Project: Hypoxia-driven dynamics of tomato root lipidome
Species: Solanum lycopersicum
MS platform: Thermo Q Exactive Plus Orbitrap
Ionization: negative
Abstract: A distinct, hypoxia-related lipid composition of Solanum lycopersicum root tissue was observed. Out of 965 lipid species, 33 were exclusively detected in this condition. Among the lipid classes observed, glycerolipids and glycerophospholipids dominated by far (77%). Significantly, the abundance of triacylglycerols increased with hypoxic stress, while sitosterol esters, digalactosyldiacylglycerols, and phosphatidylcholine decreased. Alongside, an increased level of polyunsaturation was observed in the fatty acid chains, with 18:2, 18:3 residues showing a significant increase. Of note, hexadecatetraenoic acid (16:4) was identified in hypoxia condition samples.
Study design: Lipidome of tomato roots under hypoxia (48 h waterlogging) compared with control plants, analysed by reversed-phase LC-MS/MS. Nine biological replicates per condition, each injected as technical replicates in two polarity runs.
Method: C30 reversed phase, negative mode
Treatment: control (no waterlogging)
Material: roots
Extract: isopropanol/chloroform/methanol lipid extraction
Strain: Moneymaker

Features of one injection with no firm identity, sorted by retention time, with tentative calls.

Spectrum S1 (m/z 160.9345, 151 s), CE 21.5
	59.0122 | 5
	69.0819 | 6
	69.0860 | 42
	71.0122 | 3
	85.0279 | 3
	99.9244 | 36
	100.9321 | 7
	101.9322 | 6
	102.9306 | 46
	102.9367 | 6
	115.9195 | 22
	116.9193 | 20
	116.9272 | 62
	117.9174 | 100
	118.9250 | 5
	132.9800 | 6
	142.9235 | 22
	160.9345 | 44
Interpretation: Reads as inorganic or metal-containing ion. Confidence 0.80. The spectrum may be mixed.

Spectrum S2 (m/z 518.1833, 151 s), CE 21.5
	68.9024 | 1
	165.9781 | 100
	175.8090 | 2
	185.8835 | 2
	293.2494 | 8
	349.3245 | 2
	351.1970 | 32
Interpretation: Tentative formulas, best first: C29H28NO8- (score 0.15, explains 66%).

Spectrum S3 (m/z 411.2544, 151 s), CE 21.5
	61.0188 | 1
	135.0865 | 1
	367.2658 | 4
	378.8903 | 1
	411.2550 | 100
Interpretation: Likely formula C26H36O4 ([M-H]-, ion C26H35O4-).

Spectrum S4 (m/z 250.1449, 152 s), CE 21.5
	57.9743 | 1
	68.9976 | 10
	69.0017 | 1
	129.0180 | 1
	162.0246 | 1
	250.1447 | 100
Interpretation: Tentative composition C14H20NO3-. Confidence 0.53.
Peak assignments: 68.9976 C3HO2- | 250.1447 C14H20NO3- precursor

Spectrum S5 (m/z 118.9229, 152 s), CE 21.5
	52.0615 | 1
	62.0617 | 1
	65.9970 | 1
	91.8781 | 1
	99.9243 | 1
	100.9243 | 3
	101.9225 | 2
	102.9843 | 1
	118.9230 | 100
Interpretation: Reads as inorganic or metal-containing ion. Confidence 0.80.

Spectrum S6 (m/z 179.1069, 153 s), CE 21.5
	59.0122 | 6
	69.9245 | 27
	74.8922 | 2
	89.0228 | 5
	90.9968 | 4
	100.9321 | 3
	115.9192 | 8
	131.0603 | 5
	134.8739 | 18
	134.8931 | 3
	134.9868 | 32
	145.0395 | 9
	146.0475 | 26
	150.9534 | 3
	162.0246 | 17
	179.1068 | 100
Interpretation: Reads as inorganic or metal-containing ion. This scan alone may not settle the call. Confidence 0.78. The spectrum may be mixed.

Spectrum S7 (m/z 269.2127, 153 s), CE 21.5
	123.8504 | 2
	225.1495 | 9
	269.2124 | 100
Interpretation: Tentative composition C16H29O3-. This scan alone may not settle the call. Confidence 0.83.
Peak assignments: 225.1495 C13H21O3- loss of C3H8 | 269.2124 C16H29O3- precursor

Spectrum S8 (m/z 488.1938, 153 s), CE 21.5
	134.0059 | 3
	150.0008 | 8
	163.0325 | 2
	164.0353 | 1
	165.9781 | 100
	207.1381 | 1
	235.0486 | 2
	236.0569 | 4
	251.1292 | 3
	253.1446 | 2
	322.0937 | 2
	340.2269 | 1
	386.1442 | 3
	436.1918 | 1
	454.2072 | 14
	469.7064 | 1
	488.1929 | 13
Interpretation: Likely formula C26H35NO4S2 ([M-H]-, ion C26H34NO4S2-). Confidence 0.74.
Peak assignments: 165.9781 C7H4NS2- | 488.1929 C26H34NO4S2- precursor
